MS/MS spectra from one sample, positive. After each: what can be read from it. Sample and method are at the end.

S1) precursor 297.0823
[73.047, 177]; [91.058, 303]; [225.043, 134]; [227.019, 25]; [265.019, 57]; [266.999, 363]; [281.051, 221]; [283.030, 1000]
Reads as iron adduct ion (FeC10H25O4S+). Estimated probability 0.68. Elutes at 0.1 min.

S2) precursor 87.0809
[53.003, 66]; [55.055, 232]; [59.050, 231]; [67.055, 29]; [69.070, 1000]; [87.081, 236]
C5H11O+; most likely C5H10O as [M+H]+. No structure assigned. Estimated probability 0.88. Elutes at 0.1 min.
Chance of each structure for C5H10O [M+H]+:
- Pentanal, CCCCC=O (28%)
- Cyclopentanol, OC1CCCC1 (6%)
- 1-Penten-3-ol, C=CC(O)CC (5%)
- Tetrahydropyran, C1CCOCC1 (5%)
- not listed (56%)
Assigned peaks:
- 55.055 C4H7+
- 59.050 C3H7O+
- 69.070 C5H9+
- 87.081 precursor

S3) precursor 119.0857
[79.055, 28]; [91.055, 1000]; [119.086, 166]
Ion formula probably C9H11+. Estimated probability 0.87. Elutes at 0.1 min.
Chance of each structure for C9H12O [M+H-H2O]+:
- 2-Phenyl-2-propanol, CC(C)(O)c1ccccc1 (30%)
- not listed (70%)
Assigned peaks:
- 91.055 C7H7+
- 119.086 precursor

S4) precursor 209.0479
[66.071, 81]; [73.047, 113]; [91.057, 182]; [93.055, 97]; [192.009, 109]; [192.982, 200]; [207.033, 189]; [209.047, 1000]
Reads as siloxane background ion. Estimated probability 0.95. Elutes at 0.1 min.

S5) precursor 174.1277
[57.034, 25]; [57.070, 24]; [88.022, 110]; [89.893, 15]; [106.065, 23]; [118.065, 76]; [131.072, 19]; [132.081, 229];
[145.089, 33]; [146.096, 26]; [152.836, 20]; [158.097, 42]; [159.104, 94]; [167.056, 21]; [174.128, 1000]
[M+H]+ of C12H15N; probably 2,2,4-Trimethyl-1,2-dihydroquinoline, CC1=CC(C)(C)Nc2ccccc21 or a near isomer. Estimated probability 0.84. Elutes at 0.1 min.
Chance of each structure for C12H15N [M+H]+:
- 2,2,4-Trimethyl-1,2-dihydroquinoline, CC1=CC(C)(C)Nc2ccccc21 (44%)
- not listed (56%)
Assigned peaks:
- 57.070 C4H9+
- 106.065 C7H8N+
- 118.065 C8H8N+
- 145.089 C10H11N+•
- 146.096 C10H12N+
- 158.097 C11H12N+
- 174.128 precursor

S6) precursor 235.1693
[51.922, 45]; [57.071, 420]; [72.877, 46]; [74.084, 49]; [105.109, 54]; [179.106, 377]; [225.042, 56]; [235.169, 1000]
Tentatively 3,5-Ditert-butyl-4-hydroxybenzaldehyde, CC(C)(C)c1cc(C=O)cc(C(C)(C)C)c1O (C15H22O2, [M+H]+). Elutes at 0.1 min.

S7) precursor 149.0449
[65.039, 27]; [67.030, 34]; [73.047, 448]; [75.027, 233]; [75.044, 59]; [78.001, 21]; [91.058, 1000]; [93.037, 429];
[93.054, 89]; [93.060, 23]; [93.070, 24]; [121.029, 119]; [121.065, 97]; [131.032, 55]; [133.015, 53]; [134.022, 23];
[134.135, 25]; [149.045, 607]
Small ions: 93.054 C3H9O3+, 75.044 C3H7O2+. Formula: undetermined. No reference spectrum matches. Elutes at 0.1 min.

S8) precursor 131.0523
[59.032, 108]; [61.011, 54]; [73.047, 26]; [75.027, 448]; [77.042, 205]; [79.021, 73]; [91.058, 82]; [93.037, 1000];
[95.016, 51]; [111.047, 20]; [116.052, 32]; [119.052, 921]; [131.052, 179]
Ion formula probably C6H11OS+. Estimated probability 0.87. Elutes at 0.2 min.
Assigned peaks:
- 61.011 C2H5S+
- 75.027 C3H7S+
- 77.042 C3H9S+
- 79.021 C2H7OS+
- 93.037 C3H9OS+
- 131.052 precursor

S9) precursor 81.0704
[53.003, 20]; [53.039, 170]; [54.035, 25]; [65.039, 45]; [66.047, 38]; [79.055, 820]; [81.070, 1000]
Mass differences fit C2H4 to 53.039. Small ions: 79.055 C6H7+, 65.039 C5H5+, 53.039 C4H5+. Formula: undetermined. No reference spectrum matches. Elutes at 0.2 min.

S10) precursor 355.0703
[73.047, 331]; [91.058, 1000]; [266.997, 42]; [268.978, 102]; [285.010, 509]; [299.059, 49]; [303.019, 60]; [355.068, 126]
Reads as siloxane background ion. Estimated probability 0.95. Elutes at 0.2 min.

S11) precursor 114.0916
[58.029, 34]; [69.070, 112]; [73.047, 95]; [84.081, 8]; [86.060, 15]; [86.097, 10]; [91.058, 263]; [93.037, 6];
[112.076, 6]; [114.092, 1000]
C6H12NO+; most likely C6H11NO as [M+H]+. No structure assigned. Elutes at 0.2 min.

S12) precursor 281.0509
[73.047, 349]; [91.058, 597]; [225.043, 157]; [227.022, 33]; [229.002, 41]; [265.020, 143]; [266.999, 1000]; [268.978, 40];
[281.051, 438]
Reads as siloxane background ion. Estimated probability 0.95. Elutes at 0.2 min.

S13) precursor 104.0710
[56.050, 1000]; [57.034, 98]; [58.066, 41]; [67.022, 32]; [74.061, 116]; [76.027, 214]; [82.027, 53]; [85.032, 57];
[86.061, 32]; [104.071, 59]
Ion formula probably C4H10NO2+. Estimated probability 0.83. Elutes at 0.3 min.
Assigned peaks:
- 56.050 C3H6N+
- 57.034 C3H5O+
- 58.066 C3H8N+
- 74.061 C3H8NO+
- 104.071 precursor

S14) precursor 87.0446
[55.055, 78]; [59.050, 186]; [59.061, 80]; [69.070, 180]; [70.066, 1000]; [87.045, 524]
Mass differences fit CO to 59.050. Small ions: 59.050 C3H7O+. Formula: undetermined. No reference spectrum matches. Elutes at 0.3 min.

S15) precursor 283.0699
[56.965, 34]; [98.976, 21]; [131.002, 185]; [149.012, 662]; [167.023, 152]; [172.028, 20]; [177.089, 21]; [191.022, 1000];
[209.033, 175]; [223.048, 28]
Reads as metal adduct ion. Estimated probability 0.76. Elutes at 0.3 min.

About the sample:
Acquired on: Q Exactive HF
Run type: blank
Project: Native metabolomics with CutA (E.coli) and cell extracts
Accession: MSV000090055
